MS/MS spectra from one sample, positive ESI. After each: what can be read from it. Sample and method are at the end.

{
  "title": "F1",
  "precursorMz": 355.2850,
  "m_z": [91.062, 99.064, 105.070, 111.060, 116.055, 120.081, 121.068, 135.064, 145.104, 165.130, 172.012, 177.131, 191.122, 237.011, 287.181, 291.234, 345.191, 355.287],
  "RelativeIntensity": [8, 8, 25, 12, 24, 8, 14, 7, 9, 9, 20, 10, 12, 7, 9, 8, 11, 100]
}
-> Fragments with one fitting formula: 105.070 C8H9+. Eluted at 452 s.

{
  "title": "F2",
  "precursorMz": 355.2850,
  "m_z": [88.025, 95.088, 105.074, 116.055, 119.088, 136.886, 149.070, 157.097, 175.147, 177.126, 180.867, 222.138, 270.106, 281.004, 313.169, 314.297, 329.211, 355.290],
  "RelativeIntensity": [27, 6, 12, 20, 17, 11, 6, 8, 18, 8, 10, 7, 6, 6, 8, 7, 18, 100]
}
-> Unassigned. Eluted at 454 s.

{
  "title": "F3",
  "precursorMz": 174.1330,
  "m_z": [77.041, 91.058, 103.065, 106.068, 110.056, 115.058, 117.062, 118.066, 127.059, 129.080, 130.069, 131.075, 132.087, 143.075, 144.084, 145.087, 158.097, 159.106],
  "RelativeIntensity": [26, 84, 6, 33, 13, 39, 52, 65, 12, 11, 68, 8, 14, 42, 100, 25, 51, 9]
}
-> Mass differences fit C3H9N to 115.058. Eluted at 454 s.

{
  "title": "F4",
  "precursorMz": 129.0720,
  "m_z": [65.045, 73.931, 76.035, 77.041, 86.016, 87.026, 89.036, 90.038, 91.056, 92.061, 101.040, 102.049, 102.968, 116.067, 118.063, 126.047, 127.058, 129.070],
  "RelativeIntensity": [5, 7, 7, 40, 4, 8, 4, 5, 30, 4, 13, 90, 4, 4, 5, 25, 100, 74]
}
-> Mass differences fit C2H4 to 101.040. Fragments with one fitting formula: 101.040 C8H5+. Eluted at 455 s.

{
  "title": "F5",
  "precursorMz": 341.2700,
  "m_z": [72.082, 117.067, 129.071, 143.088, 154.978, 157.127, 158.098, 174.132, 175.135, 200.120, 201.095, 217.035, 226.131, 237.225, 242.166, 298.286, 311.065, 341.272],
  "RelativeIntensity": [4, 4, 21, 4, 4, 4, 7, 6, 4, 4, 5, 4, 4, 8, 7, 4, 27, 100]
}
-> Fragments with one fitting formula: 158.098 C11H12N+, 129.071 C10H9+, 117.067 C4H9N2O2+. Eluted at 459 s.

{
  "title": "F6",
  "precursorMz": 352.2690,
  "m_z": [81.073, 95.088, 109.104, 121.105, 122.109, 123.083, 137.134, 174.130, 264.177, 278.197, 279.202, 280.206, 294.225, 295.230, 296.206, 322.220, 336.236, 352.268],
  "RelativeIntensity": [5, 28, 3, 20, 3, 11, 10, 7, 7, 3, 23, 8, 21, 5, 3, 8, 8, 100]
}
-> Fragments with one fitting formula: 137.134 C10H17+. Eluted at 459 s.

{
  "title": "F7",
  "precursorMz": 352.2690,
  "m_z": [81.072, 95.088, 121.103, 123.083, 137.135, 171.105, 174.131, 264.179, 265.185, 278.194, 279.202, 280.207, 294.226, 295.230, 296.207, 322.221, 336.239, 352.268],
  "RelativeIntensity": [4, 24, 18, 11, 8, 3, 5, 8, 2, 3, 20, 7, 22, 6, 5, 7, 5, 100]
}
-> Mass differences fit C4H8 to 296.207. Eluted at 460 s.

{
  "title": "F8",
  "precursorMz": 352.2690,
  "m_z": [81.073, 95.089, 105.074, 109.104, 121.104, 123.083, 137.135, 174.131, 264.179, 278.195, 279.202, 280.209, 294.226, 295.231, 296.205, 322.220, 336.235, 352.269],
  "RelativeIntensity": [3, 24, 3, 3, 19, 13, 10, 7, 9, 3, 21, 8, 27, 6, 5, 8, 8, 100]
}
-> Mass differences fit C4H8 to 296.205. Eluted at 460 s.

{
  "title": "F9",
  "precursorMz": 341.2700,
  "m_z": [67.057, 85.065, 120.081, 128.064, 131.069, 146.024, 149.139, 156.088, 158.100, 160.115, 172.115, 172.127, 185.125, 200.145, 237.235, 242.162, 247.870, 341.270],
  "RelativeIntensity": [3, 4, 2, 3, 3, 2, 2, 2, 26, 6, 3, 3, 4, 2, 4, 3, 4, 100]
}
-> Fragments with one fitting formula: 120.081 C8H10N+, 85.065 C5H9O+. Eluted at 461 s.

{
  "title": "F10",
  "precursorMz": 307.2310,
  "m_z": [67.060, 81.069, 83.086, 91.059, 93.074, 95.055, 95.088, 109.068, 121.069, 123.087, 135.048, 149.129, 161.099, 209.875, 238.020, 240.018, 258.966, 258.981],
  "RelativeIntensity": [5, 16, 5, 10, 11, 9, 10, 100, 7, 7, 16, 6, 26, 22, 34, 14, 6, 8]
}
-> Tentative composition C19H31O3+. This spectrum alone may not be enough to confirm it. Much of the strong signal is not assigned to this ion. Eluted at 461 s.

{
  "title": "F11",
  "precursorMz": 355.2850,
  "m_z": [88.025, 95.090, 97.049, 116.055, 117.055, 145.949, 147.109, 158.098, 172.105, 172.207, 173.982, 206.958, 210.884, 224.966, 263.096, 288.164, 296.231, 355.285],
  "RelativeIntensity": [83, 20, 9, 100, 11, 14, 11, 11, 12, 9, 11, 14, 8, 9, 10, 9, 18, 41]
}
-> Fragments with one fitting formula: 172.207 C11H26N+, 117.055 C5H9O3+. Eluted at 464 s.

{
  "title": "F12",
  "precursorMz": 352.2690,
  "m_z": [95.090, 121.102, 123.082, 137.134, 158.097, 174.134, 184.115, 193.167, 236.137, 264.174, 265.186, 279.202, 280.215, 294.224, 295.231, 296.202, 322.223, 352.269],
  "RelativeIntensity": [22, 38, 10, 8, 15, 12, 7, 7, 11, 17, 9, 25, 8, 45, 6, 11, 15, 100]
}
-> Fragments with one fitting formula: 121.102 C9H13+. Eluted at 465 s.

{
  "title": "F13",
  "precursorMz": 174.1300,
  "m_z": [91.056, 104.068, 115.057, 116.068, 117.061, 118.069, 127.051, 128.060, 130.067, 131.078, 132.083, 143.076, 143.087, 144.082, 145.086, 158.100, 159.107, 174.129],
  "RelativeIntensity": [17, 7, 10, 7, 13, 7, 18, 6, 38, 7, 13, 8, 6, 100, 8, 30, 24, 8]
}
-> Mass differences fit C3H6 to 132.083. Fragments with one fitting formula: 144.082 C10H10N+, 143.087 C11H11+. Eluted at 472 s.

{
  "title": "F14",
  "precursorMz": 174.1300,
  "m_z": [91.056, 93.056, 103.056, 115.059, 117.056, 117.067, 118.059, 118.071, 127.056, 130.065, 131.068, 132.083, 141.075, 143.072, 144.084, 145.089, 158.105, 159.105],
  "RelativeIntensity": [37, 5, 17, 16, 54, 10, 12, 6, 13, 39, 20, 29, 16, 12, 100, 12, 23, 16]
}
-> Mass differences fit C3H6 to 132.083. Fragments with one fitting formula: 91.056 C7H7+. Commonly read as 91.056 (benzyl or tropylium), though other structures fit. Eluted at 473 s.

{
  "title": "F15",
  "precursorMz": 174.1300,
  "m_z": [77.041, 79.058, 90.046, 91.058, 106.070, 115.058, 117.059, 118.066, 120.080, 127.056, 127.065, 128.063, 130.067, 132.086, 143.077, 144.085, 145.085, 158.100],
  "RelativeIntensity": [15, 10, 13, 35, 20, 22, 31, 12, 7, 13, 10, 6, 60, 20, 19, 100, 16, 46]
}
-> Mass differences fit C4H8 to 118.066. Fragments with one fitting formula: 118.066 C8H8N+. Eluted at 475 s.

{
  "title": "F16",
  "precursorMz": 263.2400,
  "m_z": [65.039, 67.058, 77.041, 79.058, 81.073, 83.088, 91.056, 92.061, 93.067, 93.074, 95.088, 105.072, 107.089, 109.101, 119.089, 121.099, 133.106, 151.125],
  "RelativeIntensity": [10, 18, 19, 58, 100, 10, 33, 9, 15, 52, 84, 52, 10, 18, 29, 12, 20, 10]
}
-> Ion formula C18H31O+; adduct and structure open. Much of the strong signal is not assigned to this ion. Eluted at 476 s.

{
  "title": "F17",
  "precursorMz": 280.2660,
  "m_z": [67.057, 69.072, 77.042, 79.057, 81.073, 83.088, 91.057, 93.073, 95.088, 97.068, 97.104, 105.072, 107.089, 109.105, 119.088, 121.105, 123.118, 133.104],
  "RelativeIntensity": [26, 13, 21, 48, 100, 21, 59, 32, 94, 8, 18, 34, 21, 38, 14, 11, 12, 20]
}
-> Ion formula C18H34NO+; adduct and structure open. This scan alone may not settle the call. Much of the strong signal is not assigned to this ion. Eluted at 477 s.

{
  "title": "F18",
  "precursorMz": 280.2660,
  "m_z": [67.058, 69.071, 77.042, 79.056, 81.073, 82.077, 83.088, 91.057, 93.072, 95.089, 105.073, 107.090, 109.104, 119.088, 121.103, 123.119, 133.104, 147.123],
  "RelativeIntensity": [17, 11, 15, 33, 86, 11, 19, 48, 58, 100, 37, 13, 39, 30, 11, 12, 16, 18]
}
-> Ion formula C18H34NO+; adduct and structure open. This scan alone may not settle the call. Much of the strong signal is not assigned to this ion. Eluted at 478 s.

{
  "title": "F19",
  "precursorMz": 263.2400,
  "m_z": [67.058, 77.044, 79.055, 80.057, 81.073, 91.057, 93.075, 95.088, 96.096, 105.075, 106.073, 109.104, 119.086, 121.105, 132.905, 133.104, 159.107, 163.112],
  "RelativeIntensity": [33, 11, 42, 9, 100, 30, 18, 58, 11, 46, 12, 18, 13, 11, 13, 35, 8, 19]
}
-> Tentative composition C18H31O+. Much of the strong signal is not assigned to this ion. Eluted at 479 s.

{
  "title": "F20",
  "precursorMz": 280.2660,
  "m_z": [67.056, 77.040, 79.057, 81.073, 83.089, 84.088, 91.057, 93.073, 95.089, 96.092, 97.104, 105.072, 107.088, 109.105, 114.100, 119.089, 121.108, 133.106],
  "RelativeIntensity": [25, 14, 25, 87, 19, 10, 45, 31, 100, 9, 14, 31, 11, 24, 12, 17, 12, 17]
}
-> Ion formula C18H34NO+; adduct and structure open. This scan alone may not settle the call. Much of the strong signal is not assigned to this ion. Eluted at 479 s.

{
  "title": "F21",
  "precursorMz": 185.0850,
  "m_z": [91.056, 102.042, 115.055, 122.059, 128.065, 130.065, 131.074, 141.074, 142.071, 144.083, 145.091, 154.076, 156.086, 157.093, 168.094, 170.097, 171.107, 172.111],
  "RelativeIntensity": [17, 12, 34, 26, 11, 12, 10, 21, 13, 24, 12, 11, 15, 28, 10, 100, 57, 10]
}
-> Fragments with one fitting formula: 115.055 C9H7+. Eluted at 482 s.

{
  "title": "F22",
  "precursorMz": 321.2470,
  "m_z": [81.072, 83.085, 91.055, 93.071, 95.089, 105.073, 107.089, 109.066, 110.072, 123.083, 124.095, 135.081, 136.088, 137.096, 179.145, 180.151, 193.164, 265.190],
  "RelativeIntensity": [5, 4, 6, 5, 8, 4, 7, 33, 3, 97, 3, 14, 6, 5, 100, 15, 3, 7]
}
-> Fragments with one fitting formula: 109.066 C7H9O+, 91.055 C7H7+. Eluted at 488 s.

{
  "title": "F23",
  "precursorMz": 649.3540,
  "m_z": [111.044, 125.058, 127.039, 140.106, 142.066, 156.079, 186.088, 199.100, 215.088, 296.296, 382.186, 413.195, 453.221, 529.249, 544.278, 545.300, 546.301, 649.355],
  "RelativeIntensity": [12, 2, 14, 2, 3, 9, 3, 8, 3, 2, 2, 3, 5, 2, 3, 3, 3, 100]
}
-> Fragments with one fitting formula: 142.066 C10H8N+. Eluted at 495 s.

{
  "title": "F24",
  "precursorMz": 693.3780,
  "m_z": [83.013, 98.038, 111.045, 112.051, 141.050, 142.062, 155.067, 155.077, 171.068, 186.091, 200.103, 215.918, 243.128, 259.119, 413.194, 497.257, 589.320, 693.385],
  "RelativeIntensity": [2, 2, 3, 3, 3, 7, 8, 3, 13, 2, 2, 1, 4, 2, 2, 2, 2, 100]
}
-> Fragments with one fitting formula: 142.062 C5H8N3O2+, 112.051 C4H6N3O+. Eluted at 496 s.

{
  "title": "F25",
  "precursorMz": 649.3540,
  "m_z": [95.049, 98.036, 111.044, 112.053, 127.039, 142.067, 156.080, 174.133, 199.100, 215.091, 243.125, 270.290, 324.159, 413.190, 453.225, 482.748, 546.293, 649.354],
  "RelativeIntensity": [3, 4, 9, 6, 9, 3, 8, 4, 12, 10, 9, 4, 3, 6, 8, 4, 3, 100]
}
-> No confident match or formula. Eluted at 496 s.

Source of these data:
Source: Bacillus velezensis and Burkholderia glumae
MS platform: Xevo G2 Q-Tof
Preparation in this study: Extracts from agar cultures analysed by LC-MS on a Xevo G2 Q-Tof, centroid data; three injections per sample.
Sample: setting: co-culture zone, pathogen side; treatment: co-culture with B. glumae
Data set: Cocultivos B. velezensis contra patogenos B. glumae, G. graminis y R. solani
